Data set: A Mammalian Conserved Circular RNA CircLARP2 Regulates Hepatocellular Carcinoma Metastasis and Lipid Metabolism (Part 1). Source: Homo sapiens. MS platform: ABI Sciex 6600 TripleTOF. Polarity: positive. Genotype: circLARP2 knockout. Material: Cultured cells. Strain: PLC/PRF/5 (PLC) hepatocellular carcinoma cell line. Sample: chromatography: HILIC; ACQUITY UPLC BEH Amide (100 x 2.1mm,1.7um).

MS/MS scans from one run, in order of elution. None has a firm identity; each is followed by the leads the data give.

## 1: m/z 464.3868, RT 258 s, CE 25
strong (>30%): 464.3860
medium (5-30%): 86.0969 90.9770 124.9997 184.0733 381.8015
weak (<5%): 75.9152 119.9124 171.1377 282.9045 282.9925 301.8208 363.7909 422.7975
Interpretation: Low-mass fragments fit 171.1377 C10H19O2+, 86.0969 C5H12N+.

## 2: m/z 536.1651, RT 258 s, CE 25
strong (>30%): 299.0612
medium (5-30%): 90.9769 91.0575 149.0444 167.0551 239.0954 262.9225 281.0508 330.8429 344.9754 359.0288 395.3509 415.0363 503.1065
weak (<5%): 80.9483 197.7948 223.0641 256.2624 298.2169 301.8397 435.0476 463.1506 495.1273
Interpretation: Reads as siloxane background ion.

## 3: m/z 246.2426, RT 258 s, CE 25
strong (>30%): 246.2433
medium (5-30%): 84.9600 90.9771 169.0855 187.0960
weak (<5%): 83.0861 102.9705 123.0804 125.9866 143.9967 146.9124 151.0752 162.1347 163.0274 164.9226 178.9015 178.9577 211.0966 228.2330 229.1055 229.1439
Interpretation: No confident match or formula.

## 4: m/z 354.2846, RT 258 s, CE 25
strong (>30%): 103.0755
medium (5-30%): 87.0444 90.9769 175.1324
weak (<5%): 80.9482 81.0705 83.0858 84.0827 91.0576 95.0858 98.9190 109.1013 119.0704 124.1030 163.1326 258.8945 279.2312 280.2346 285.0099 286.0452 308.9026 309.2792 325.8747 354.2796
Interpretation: Best ion formula, uncertain: C17H40NO6+.
Chance of each structure for C17H36O6 [M+NH4]+: CCCCOCCOCCOCOCCOCCOCCCC (33%); something else (67%)
Peak assignments: 175.1324: C9H19O3+; 163.1326: C8H19O3+; 103.0755: C5H11O2+; 87.0444: C4H7O2+

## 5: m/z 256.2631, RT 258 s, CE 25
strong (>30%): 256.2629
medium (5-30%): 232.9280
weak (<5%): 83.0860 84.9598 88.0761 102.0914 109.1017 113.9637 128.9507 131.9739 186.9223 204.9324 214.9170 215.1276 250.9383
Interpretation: Best ion formula, uncertain: C16H34NO+. This spectrum alone may not be enough to confirm it.

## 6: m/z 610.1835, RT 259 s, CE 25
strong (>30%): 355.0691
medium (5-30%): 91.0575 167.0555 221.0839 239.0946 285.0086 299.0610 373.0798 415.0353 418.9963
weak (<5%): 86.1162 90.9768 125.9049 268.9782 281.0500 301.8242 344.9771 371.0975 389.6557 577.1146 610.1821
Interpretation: Reads as siloxane background ion.

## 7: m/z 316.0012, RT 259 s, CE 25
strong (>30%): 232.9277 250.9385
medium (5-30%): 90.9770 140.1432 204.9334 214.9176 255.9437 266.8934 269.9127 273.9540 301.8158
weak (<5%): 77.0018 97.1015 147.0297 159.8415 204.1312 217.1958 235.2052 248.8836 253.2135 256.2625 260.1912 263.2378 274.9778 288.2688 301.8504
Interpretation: Reads as inorganic or metal-containing ion.

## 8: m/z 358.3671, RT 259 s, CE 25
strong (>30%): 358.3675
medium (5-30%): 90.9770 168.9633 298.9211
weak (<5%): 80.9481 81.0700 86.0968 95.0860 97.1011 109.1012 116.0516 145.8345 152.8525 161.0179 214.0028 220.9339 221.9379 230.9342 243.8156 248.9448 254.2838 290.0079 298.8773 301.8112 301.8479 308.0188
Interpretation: Best ion formula, uncertain: C22H48NO2+. This spectrum alone may not be enough to confirm it.

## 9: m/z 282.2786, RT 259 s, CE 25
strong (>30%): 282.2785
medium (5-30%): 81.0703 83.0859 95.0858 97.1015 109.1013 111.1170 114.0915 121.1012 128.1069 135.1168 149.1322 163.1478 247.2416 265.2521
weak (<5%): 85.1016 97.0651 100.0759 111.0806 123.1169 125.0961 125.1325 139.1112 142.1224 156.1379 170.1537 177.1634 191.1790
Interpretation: Tentatively the lipid FA 18:1 amide (C18H35NO, [M+H]+).
Peak assignments: 282.2785: C18H36NO+ precursor; 265.2521: C18H33O+ loss of NH3; 247.2416: C18H31+ loss of H2O + NH3; 170.1537: C10H20NO+; 156.1379: C9H18NO+; 149.1322: C11H17+; 142.1224: C8H16NO+; 139.1112: C9H15O+; 135.1168: C10H15+; 128.1069: C7H14NO+; 125.1325: C9H17+; 125.0961: C8H13O+; 123.1169: C9H15+; 121.1012: C9H13+; 114.0915: C6H12NO+; 111.1170: C8H15+; 111.0806: C7H11O+; 109.1013: C8H13+; 100.0759: C5H10NO+; 97.1015: C7H13+; 97.0651: C6H9O+; 95.0858: C7H11+; 85.1016: C6H13+; 83.0859: C6H11+; 81.0703: C6H9+

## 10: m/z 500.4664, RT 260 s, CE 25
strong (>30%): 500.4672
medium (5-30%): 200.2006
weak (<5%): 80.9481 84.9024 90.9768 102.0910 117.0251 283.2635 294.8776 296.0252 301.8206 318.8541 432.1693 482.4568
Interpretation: Best ion formula, uncertain: C30H62NO4+.
Peak assignments: 500.4672: C30H62NO4+ precursor; 482.4568: C30H60NO3+ loss of H2O; 283.2635: C18H35O2+; 200.2006: C12H26NO+; 102.0910: C5H12NO+

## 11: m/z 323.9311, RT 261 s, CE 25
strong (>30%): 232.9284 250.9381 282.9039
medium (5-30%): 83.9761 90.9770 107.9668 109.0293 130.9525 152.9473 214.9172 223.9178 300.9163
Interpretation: Reads as inorganic or metal-containing ion.

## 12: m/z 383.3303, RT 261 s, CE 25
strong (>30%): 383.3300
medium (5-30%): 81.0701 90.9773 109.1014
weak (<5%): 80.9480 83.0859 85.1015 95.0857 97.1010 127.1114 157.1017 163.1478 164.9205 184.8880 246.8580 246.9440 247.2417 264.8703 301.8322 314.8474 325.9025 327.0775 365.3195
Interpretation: Likely formula C27H42O ([M+H]+, ion C27H43O+). A better scan would help confirm this.
Chance of each structure for C27H42O [M+H]+: 3,5-cholestadien-7-one, CC(C)CCCC(C)C1CCC2C3C(=O)C=C4C=CCCC4(C)C3CCC12C (24%); CC(C)CCCC(C)C1CCC2C3C(C=O)=C4C=CCCC4(C)C3CCC12C (8%); CC(C)CCCC(C)C1CCC2C3C=CC4=CC(O)C=CC4(C)C3CCC12C (6%); CC(C)CCCC(C)C1CCC2C3CC(=O)C4=CC=CCC4(C)C3CCC12C (3%); CC(C)CCCC(C)C1CCC2C3CC=C4C(=O)C=CCC4(C)C3CCC12C (3%); something else (56%)
Peak assignments: 383.3300: C27H43O+ precursor; 365.3195: C27H41+ loss of H2O; 247.2417: C18H31+; 163.1478: C12H19+; 157.1017: C12H13+; 127.1114: C8H15O+; 109.1014: C8H13+; 97.1010: C7H13+; 95.0857: C7H11+; 85.1015: C6H13+; 83.0859: C6H11+; 81.0701: C6H9+

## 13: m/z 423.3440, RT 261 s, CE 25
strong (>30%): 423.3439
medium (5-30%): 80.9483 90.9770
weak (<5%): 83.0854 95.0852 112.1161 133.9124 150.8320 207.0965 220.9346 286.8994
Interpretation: Low-mass fragments fit 95.0852 C7H11+, 83.0854 C6H11+.

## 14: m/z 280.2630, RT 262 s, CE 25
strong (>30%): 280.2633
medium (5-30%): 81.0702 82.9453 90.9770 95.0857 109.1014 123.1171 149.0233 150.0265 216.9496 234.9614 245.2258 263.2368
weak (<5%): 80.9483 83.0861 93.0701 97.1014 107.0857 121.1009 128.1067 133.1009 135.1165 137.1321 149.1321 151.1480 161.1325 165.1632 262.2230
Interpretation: Ion formula C18H34NO+; adduct and structure open. A better scan would help confirm this.
Peak assignments: 280.2633: C18H34NO+ precursor; 263.2368: C18H31O+ loss of NH3; 245.2258: C18H29+ loss of H2O + NH3; 165.1632: C12H21+; 151.1480: C11H19+; 149.1321: C11H17+; 137.1321: C10H17+; 135.1165: C10H15+; 133.1009: C10H13+; 128.1067: C7H14NO+; 123.1171: C9H15+; 121.1009: C9H13+; 109.1014: C8H13+; 107.0857: C8H11+; 97.1014: C7H13+; 95.0857: C7H11+; 93.0701: C7H9+; 83.0861: C6H11+; 81.0702: C6H9+

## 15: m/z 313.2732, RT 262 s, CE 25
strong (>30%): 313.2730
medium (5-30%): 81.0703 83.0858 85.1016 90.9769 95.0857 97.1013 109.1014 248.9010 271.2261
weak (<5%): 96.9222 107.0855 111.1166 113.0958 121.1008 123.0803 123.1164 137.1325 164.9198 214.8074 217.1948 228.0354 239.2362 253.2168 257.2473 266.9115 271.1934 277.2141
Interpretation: Probably MG 16:0, C19H38O4, as [M+H-H2O]+.
Peak assignments: 313.2730: C19H37O3+ precursor; 271.2261: C16H31O3+ loss of C3H6; 257.2473: C16H33O2+ loss of C3H4O; 253.2168: C16H29O2+ loss of C3H8O; 239.2362: C16H31O+ loss of C3H6O2; 217.1948: C16H25+ loss of C3H12O3; 137.1325: C10H17+; 123.1164: C9H15+; 123.0803: C8H11O+; 121.1008: C9H13+; 113.0958: C7H13O+; 111.1166: C8H15+; 109.1014: C8H13+; 107.0855: C8H11+; 97.1013: C7H13+; 95.0857: C7H11+; 85.1016: C6H13+; 83.0858: C6H11+; 81.0703: C6H9+

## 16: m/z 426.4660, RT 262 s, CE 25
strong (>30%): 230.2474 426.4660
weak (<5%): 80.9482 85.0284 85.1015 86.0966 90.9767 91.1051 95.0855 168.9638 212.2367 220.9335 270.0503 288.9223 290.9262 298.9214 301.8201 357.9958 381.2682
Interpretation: Best ion formula, uncertain: C28H60NO+.
Chance of each structure for C28H59NO [M+H]+: N-tetradecyltetradecan-1-amine oxide, CCCCCCCCCCCCCC[NH+]([O-])CCCCCCCCCCCCCC (44%); something else (56%)
Peak assignments: 426.4660: C28H60NO+ precursor; 230.2474: C14H32NO+; 212.2367: C14H30N+

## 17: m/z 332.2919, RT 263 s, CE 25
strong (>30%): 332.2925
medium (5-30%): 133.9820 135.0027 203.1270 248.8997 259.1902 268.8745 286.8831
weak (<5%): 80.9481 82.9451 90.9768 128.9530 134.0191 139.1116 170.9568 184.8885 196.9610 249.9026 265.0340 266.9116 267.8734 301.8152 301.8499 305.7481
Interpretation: Best ion formula, uncertain: C20H39NNaO+. Another ion of the same compound would help confirm this.

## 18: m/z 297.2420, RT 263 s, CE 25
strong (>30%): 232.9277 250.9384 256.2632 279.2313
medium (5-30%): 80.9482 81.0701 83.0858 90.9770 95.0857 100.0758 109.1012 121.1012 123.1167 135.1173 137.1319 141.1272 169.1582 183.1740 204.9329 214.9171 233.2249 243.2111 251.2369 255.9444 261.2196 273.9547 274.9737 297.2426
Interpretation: Ion formula C18H33O3+; adduct and structure open. Much of the strong signal is not assigned to this ion. The spectrum may be mixed.

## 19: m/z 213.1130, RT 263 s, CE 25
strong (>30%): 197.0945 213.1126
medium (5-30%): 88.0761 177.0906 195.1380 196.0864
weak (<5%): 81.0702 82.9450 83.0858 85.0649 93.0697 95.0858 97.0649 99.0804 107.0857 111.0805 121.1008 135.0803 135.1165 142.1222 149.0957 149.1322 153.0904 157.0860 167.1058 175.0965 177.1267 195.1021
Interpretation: Likely formula C12H12N4 ([M+H]+, ion C12H13N4+).
Chance of each structure for C12H12N4 [M+H]+: carbazole-3,6,9-triamine, Nc1ccc2c(c1)c1cc(N)ccc1n2N (13%); carbazole-2,7,9-triamine, Nc1ccc2c3ccc(N)cc3n(N)c2c1 (10%); 5,10-dihydrophenazine-2,8-diamine, Nc1ccc2c(c1)Nc1cc(N)ccc1N2 (5%); biphenylene-2,3,6,7-tetramine, Nc1cc2c(cc1N)-c1cc(N)c(N)cc1-2 (5%); something else (67%)
Peak assignments: 213.1126: C12H13N4+ precursor; 197.0945: C12H11N3+•; 196.0864: C12H10N3+ loss of NH3; 93.0697: C7H9+; 81.0702: C6H9+
